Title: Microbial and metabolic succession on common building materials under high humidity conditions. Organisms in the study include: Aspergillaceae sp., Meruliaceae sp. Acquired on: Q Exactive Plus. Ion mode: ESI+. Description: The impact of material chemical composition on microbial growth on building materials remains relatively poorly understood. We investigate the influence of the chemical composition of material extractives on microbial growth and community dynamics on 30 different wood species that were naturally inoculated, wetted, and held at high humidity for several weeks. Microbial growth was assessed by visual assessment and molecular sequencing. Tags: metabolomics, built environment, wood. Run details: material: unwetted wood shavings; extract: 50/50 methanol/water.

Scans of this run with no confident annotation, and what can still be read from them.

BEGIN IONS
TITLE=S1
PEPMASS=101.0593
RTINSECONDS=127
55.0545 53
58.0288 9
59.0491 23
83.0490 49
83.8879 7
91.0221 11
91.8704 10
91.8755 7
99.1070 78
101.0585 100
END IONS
Likely formula C5H8O2 ([M+H]+, ion C5H9O2+). This scan alone may not settle the call. (p = 0.92).
Candidates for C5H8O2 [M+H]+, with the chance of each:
- Acetylacetone, CC(=O)CC(C)=O 32%
- 4-Oxopentanal, CC(=O)CCC=O 9%
- Glutaraldehyde, O=CCCCC=O 8%
- none of these 51%
Fragment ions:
- 101.0585: C5H9O2+ (precursor)
- 83.0490: C5H7O+ (H2O lost)
- 59.0491: C3H7O+ (C2H2O lost)
- 55.0545: C4H7+ (CH2O2 lost)

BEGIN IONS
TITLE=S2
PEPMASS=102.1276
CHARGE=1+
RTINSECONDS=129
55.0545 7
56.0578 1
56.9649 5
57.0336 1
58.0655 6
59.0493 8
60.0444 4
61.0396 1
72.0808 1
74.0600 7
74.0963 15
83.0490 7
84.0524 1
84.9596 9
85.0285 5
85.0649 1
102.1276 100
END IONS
Tentatively Triethylamine, CCN(CC)CC (C6H15N, [M+H]+).

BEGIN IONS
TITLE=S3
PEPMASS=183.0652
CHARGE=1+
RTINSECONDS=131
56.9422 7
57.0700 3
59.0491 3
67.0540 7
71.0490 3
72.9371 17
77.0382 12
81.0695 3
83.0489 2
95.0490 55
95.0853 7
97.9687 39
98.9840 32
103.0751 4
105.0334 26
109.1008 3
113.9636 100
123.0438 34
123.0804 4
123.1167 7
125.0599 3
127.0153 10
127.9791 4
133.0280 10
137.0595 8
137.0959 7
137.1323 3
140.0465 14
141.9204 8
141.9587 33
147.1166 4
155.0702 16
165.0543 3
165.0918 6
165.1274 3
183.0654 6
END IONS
Likely formula C9H10O4 ([M+H]+, ion C9H11O4+). Much of the strong signal is not assigned to this ion.

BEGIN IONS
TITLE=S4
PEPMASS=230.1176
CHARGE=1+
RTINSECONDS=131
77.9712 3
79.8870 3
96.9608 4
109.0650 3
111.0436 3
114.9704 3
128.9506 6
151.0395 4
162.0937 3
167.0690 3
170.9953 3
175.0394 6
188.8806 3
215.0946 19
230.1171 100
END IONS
Ion formula probably C14H16NO2+.

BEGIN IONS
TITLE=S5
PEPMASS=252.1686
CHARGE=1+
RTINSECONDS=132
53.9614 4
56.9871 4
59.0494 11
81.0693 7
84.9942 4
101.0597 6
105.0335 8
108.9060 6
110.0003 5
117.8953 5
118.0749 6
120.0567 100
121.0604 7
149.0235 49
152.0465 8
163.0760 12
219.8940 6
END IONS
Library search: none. No confident formula. By mass alone: 101.0597 C5H9O2+, 81.0693 C6H9+, 59.0494 C3H7O+.

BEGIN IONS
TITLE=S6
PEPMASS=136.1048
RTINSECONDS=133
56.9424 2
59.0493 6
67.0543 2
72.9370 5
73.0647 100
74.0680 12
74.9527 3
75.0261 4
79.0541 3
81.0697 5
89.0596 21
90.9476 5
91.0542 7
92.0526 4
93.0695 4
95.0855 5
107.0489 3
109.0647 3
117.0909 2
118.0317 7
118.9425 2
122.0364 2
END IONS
Likely 2-(2-Ethoxyethoxy)ethanol, CCOCCOCCO (C6H14O3, [M+H]+). Class: Organooxygen compounds. The selected precursor is its M+1 isotope peak. (p = 0.76)

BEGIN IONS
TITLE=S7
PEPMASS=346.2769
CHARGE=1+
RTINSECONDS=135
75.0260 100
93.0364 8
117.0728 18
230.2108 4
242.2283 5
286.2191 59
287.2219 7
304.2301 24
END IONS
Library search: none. Tentative formulas, best first: C19H40NO2S+, score 0.23. Neutral losses: C3H6 to 304.2301.

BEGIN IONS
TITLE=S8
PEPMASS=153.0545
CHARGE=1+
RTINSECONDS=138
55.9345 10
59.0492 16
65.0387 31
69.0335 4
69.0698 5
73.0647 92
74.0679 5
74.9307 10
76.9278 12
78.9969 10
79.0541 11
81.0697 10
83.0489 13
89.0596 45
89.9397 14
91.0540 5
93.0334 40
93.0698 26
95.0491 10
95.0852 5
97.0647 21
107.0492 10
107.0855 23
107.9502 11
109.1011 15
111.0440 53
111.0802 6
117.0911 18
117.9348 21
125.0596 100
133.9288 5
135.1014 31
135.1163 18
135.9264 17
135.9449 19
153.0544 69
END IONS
Tentatively Vanillin, COc1cc(C=O)ccc1O or a related isomer (C8H8O3, [M+H]+).
